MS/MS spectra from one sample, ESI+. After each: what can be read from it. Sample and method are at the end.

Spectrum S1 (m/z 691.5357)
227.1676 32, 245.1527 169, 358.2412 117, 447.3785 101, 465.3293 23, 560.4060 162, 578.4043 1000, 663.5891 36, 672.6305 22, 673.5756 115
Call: Likely inorganic or metal-containing ion. This scan alone may not settle the call. RT 12.4 min.

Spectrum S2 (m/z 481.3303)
235.0963 182 C13H15O4+, 285.1482 93 C18H21O3+, 291.1586 584 C17H23O4+, 341.2107 311 C22H29O3+, 357.2055 1000 C22H29O4+, 407.2575 55 C27H35O3+, 413.2679 259 C26H37O4+, 425.2682 351 C27H37O4+, 463.3574 87, 481.3301 730 C31H45O4+ (precursor)
Call: Tentative composition C31H45O4+. RT 12.4 min.

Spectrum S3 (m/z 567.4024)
223.0962 183 C12H15O4+, 239.0911 385 C12H15O5+, 285.1478 157 C18H21O3+, 291.1586 225 C17H23O4+, 295.1534 284 C16H23O5+, 341.2105 205 C22H29O3+, 345.2051 131 C21H29O4+, 357.2054 811 C22H29O4+, 359.2209 231 C22H31O4+, 375.2156 1000 C22H31O5+
Call: Ion C36H55O5+, likely [M+H]+ of C36H54O5; structure open. Likely class: Prenol lipids. RT 12.6 min.
Chance of each structure for C36H54O5 [M+H]+: CCC(C)C(=O)C12C(=O)C3(CC=C(C)CCC=C(C)C)CC(CC(C(C)(C)O)C(CC=C(C)C)(C3=O)C1=O)C2(C)C 0.06; CCC(C)C(=O)C1C(=O)C2(CC=C(C)C)OC(=O)C(CC=C(C)CCC=C(C)C)(CC(CC=C(C)C)C1(C)C)C2=O 0.04; something else 0.90

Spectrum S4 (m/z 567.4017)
223.0961 95 C12H15O4+, 239.0911 151 C12H15O5+, 285.1479 128 C18H21O3+, 291.1585 126 C17H23O4+, 295.1535 181 C16H23O5+, 341.2106 175 C22H29O3+, 345.2055 84 C21H29O4+, 357.2053 411 C22H29O4+, 359.2211 193 C22H31O4+, 375.2157 1000 C22H31O5+
Call: Ion C36H55O5+, likely [M+H]+ of C36H54O5; structure open. Likely class: Prenol lipids. RT 12.4 min.
Chance of each structure for C36H54O5 [M+H]+: CCC(C)C(=O)C12C(=O)C3(CC=C(C)CCC=C(C)C)CC(CC(C(C)(C)O)C(CC=C(C)C)(C3=O)C1=O)C2(C)C 0.06; CCC(C)C(=O)C1C(=O)C2(CC=C(C)C)OC(=O)C(CC=C(C)CCC=C(C)C)(CC(CC=C(C)C)C1(C)C)C2=O 0.04; something else 0.90

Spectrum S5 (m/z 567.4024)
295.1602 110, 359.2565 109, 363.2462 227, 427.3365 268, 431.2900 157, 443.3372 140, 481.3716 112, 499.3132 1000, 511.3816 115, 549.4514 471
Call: Tentative composition C36H55O5+. This scan alone may not settle the call. Some main peaks are unassigned, so the spectrum may be mixed. RT 12.6 min.

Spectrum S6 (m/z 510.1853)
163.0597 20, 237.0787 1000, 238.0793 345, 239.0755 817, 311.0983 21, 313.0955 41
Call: Tentative formulas, best first: C26H28N3O8+ 0.33. RT 12.5 min.

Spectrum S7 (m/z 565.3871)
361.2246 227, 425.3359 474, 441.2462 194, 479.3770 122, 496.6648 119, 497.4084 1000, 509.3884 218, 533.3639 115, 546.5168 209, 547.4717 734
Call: Tentative composition C36H53O5+. This scan alone may not settle the call. Some main peaks are unassigned, so the spectrum may be mixed. RT 12.4 min.

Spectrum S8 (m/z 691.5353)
132.1016 62 C6H14NO2+, 199.1801 269 C11H23N2O+, 227.1750 132 C12H23N2O2+, 245.1854 346 C12H25N2O3+, 334.2731 51 C21H36NO2+, 352.2842 45 C21H38NO3+, 419.3622 1000 C26H47N2O2+, 433.3789 57 C27H49N2O2+, 447.3570 693 C27H47N2O3+, 461.3729 55 C28H49N2O3+
Call: Tentative composition C39H71N4O6+. RT 12.5 min.

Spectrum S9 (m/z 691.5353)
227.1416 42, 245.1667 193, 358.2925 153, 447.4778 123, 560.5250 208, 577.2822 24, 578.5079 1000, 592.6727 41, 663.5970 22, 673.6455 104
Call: Likely inorganic or metal-containing ion. RT 12.5 min.

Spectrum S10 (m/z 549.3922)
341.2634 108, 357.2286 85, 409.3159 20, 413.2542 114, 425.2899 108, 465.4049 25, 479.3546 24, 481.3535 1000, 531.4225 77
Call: Tentative composition C36H53O4+. This scan alone may not settle the call. Some main peaks are unassigned, so the spectrum may be mixed. RT 12.5 min.

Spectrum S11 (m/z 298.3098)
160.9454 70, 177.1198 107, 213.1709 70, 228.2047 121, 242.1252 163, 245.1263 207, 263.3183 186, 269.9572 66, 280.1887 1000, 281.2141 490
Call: Tentative composition C19H40NO+. RT 12.4 min.

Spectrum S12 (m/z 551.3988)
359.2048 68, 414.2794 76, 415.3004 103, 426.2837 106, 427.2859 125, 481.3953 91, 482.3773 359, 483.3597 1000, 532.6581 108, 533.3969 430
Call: Tentative composition C36H53O4+. The selected precursor is its M+2 isotope peak. RT 12.5 min.

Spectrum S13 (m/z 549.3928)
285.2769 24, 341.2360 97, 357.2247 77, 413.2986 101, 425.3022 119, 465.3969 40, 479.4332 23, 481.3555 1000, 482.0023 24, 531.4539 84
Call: Tentative composition C36H53O4+. This scan alone may not settle the call. Some main peaks are unassigned, so the spectrum may be mixed. RT 12.7 min.

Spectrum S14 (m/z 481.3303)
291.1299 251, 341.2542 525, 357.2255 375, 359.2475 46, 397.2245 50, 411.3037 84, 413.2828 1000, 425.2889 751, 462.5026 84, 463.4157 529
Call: Tentative composition C31H45O4+. This scan alone may not settle the call. Some main peaks are unassigned, so the spectrum may be mixed. RT 12.4 min.

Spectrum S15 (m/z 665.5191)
185.1647 144 C10H21N2O+, 199.1803 93 C11H23N2O+, 213.1596 63 C11H21N2O2+, 231.1701 179 C11H23N2O3+, 322.2735 61 C20H36NO2+, 384.3259 165 C26H42NO+, 407.3625 800 C25H47N2O2+, 435.3574 1000 C26H47N2O3+, 453.3690 63 C26H49N2O4+, 665.5096 127
Call: Ion C37H69N4O6+, likely [M+H]+ of C37H68N4O6; structure open. RT 12.4 min.

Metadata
Source given for the study: soil microbial community
Mass spectrometer: LTQ Orbitrap Velos Pro
Preparation in this study: Soil extracted with MPLEx (chloroform/methanol/water); lipid layer analysed by reversed-phase LC-MS/MS (CSH C18, 34 min gradient) on an LTQ Orbitrap Velos Pro, positive mode, HCD and CID.
Run details: material: arid grassland soil; time: 180 min after wet-up; method: LC-MS/MS positive mode, reversed-phase lipidomics; treatment: rewetting with water to 19% gravimetric water
Data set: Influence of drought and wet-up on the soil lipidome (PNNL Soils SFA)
